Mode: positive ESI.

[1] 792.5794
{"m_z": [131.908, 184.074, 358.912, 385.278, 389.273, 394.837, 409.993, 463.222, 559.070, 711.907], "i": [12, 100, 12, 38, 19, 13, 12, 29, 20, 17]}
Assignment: Likely formula C42H82NO10P ([M+H]+, ion C42H83NO10P+). RT 15.8 min.

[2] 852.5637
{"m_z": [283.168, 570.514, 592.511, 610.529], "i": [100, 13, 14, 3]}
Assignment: Ion formula probably C43H83NO13P+. RT 15.9 min.
Fragment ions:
- 283.168: C12H28O5P+

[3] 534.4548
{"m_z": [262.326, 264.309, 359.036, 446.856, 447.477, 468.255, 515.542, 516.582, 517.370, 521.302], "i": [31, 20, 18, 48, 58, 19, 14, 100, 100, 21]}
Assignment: Ion formula probably C33H60NO4+. This scan alone may not settle the call. Much of the strong signal is not assigned to this ion. RT 15.9 min.

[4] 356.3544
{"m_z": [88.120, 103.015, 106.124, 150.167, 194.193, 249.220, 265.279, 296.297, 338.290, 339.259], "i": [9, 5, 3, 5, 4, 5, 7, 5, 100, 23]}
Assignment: Ion formula C22H46NO2+; adduct and structure open. Much of the strong signal is not assigned to this ion. RT 15.9 min.

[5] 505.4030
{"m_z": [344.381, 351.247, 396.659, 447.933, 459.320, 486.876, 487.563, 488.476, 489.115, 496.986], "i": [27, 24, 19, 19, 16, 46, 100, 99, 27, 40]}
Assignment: Ion formula probably C30H53N2O4+. This scan alone may not settle the call. Much of the strong signal is not assigned to this ion. RT 15.9 min.

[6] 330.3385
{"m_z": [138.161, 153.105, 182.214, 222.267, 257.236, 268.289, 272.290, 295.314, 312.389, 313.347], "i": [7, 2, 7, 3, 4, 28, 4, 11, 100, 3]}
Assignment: Ion formula probably C20H44NO2+. Much of the strong signal is not assigned to this ion. RT 15.8 min.

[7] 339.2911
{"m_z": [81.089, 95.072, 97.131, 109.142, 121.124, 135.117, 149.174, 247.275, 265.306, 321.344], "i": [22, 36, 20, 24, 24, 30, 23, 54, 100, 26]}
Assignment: Ion formula probably C21H39O3+. Much of the strong signal is not assigned to this ion. RT 15.8 min.

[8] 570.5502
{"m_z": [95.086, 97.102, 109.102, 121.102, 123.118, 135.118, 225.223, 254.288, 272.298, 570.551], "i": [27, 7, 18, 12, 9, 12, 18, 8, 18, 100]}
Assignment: Low-mass fragments fit 135.118 C10H15+, 123.118 C9H15+, 121.102 C9H13+, 109.102 C8H13+, 95.086 C7H11+. RT 15.9 min.

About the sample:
Source: Homo sapiens
MS platform: LTQ Orbitrap Velos
Material: cells
Treatment: viral protein orf9c plasmid
Time: 48 h
Strain: HEK293T
Study: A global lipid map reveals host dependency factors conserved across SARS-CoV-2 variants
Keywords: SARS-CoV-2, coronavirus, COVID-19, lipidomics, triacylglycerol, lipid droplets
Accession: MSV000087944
